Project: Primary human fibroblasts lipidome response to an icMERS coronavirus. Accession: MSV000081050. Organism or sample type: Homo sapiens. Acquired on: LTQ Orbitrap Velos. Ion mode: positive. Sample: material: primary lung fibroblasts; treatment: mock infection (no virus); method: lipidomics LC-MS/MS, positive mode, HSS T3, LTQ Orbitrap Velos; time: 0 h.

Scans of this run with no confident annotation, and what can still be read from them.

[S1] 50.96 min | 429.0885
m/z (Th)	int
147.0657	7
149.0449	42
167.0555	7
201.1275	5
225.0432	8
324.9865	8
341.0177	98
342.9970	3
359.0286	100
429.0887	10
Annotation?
Likely siloxane background ion. Estimated probability 0.95.

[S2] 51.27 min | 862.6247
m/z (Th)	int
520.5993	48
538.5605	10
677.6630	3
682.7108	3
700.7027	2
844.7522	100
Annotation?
The ion is C46H88NO13+. A better scan would help confirm this. Much of the strong signal is not assigned to this ion.

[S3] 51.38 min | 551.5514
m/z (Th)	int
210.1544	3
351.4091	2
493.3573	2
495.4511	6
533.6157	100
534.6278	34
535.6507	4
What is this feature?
The ion is C35H71N2O2+. A better scan would help confirm this. Much of the strong signal is not assigned to this ion.

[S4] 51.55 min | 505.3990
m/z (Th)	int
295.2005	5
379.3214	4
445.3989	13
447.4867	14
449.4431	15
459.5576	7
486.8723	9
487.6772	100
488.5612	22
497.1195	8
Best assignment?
Best ion formula, uncertain: C30H53N2O4+. A better scan would help confirm this. Much of the strong signal is not assigned to this ion.

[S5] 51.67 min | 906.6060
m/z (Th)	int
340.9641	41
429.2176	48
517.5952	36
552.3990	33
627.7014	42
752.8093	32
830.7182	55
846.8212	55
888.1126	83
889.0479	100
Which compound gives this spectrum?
Best ion formula, uncertain: C47H89NO13P+. Much of the strong signal is not assigned to this ion.

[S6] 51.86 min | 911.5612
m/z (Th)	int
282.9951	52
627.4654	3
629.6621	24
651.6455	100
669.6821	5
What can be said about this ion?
Likely the lipid PI 38:3 (C47H85O13P, [M+Na]+). A better scan would help confirm this. Estimated probability 0.89.

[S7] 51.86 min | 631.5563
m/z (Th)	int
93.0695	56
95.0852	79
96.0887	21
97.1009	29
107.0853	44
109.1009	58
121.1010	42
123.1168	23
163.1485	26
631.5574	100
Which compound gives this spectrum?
Small ions: 163.1485 C12H19+, 123.1168 C9H15+, 121.1010 C9H13+, 109.1009 C8H13+, 107.0853 C8H11+, 97.1009 C7H13+, 95.0852 C7H11+, 93.0695 C7H9+. Candidate ion formulas, none certain: C43H71N2O+ (score 0.13, explains 80%). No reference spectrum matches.

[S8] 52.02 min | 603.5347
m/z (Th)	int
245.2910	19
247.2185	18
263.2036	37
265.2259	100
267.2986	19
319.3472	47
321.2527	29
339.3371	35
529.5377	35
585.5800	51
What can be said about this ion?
Best ion formula, uncertain: C39H71O4+. A better scan would help confirm this.

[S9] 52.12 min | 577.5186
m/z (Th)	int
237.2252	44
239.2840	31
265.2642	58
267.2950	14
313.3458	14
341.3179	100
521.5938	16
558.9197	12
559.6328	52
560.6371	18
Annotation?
Best ion formula, uncertain: C37H69O4+. Much of the strong signal is not assigned to this ion.

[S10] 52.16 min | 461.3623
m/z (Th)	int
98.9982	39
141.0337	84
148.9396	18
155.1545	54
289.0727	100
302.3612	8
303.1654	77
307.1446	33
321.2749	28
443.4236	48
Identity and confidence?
The ion is C29H49O4+. A better scan would help confirm this. Much of the strong signal is not assigned to this ion.

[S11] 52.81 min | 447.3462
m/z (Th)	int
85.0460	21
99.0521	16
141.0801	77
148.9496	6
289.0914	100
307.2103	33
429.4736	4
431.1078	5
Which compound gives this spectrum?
Best ion formula, uncertain: C28H47O4+. A better scan would help confirm this. Much of the strong signal is not assigned to this ion.

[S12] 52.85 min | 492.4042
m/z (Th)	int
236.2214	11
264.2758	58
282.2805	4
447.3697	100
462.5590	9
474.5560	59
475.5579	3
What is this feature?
Best ion formula, uncertain: C30H54NO4+. A better scan would help confirm this. Much of the strong signal is not assigned to this ion.

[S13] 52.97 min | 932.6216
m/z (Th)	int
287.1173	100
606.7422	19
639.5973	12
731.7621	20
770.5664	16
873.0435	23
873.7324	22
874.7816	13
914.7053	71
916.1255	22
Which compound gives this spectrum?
Best ion formula, uncertain: C49H91NO13P+. Much of the strong signal is not assigned to this ion.

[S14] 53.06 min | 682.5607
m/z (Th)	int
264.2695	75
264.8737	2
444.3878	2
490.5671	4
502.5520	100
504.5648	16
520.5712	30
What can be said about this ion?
The ion is C40H76NO7+. A better scan would help confirm this.

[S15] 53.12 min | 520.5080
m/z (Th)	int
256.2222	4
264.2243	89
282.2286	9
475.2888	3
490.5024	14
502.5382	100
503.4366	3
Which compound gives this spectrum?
The ion is C34H66NO2+. A better scan would help confirm this. Much of the strong signal is not assigned to this ion.

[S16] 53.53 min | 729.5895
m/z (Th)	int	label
184.0011	100	C3H7NO6P+
545.6008	2
546.5684	9
588.6390	8
669.7630	13
670.5961	70
711.6786	14
Which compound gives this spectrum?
Best ion formula, uncertain: C41H82N2O6P+. Estimated probability 0.73.

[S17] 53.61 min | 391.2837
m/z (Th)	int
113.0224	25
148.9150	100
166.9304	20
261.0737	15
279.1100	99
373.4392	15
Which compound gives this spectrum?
Best ion formula, uncertain: C24H39O4+. Much of the strong signal is not assigned to this ion.

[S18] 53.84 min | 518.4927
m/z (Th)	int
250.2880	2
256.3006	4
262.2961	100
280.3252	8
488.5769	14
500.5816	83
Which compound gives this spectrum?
The ion is C34H64NO2+. A better scan would help confirm this. Much of the strong signal is not assigned to this ion.

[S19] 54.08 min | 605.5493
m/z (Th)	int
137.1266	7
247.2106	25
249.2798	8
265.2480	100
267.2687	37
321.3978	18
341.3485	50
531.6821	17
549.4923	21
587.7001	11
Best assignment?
Best ion formula, uncertain: C39H73O4+.

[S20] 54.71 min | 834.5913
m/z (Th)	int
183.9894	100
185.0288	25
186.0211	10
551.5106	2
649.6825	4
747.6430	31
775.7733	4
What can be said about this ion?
Best ion formula, uncertain: C48H83NO8P+. The selected precursor is its M+2 isotope peak.

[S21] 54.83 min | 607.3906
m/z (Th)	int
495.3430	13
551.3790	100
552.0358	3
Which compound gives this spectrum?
Best ion formula, uncertain: C38H56O4P+. A better scan would help confirm this. Much of the strong signal is not assigned to this ion.

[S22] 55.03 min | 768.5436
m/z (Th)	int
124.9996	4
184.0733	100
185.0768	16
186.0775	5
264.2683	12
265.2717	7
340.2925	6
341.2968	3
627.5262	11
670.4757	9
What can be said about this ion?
Best ion formula, uncertain: C43H77NO8P+. The selected precursor is its M+2 isotope peak. Estimated probability 0.82.

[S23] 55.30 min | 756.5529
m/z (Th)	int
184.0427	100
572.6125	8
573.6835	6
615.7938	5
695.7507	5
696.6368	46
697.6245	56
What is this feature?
Best ion formula, uncertain: C42H79NO8P+. Much of the strong signal is not assigned to this ion.

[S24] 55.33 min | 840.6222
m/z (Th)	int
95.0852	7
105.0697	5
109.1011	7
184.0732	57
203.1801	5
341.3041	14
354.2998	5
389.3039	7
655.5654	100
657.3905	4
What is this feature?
Small ions: 109.1011 C8H13+, 95.0852 C7H11+. No formula scored well. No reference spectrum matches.

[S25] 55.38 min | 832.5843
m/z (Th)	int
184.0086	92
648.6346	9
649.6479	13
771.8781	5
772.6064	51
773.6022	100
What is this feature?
Best ion formula, uncertain: C48H83NO8P+. A better scan would help confirm this.

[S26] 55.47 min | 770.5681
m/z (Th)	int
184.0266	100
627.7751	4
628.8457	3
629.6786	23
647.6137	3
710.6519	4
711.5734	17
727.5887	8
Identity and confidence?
Best ion formula, uncertain: C43H81NO8P+.

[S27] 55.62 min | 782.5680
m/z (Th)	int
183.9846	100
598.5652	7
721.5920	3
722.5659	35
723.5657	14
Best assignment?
Best ion formula, uncertain: C44H81NO8P+. Much of the strong signal is not assigned to this ion.

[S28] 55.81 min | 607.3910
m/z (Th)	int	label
383.1410	2
439.2033	23	C26H32O4P+
495.2658	100	C30H40O4P+
551.3291	26	C34H48O4P+ (C4H8 lost)
607.3920	2	C38H56O4P+ (precursor)
Best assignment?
Likely formula C38H55O4P ([M+H]+, ion C38H56O4P+). Class: Organic phosphoric acids and derivatives. Estimated probability 0.88.
Candidates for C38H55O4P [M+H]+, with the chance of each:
0.16 CC(C)(C)c1ccc(OP(=O)(Oc2ccc(C(C)(C)C)cc2C(C)(C)C)Oc2ccc(C(C)(C)C)cc2C(C)(C)C)cc1 (in silico)
0.04 (2-tert-butylphenyl) bis(2,4-ditert-butylphenyl) phosphate, CC(C)(C)c1ccc(OP(=O)(Oc2ccccc2C(C)(C)C)Oc2ccc(C(C)(C)C)cc2C(C)(C)C)c(C(C)(C)C)c1
0.80 other

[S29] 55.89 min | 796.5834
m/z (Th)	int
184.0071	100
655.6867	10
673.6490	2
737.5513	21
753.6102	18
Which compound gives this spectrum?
Best ion formula, uncertain: C45H83NO8P+. Estimated probability 0.66.

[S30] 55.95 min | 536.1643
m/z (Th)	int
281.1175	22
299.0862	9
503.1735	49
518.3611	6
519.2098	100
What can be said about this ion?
Likely siloxane background ion. A better scan would help confirm this. Estimated probability 0.93.

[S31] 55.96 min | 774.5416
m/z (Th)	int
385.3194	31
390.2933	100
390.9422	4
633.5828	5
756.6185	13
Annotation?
The ion is C45H77NO7P+. Class: Glycerophospholipids. A better scan would help confirm this. Estimated probability 0.96.

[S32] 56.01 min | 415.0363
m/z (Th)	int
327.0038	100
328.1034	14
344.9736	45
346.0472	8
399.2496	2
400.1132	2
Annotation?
Likely inorganic or metal-containing ion. A better scan would help confirm this. Estimated probability 0.78.

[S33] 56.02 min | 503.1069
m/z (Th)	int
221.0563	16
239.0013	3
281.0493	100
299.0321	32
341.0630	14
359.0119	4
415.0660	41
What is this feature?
Likely siloxane background ion. A better scan would help confirm this. Estimated probability 0.93.

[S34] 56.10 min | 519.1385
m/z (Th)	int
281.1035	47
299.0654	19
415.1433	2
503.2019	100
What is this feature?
Likely siloxane background ion. A better scan would help confirm this. Estimated probability 0.93.
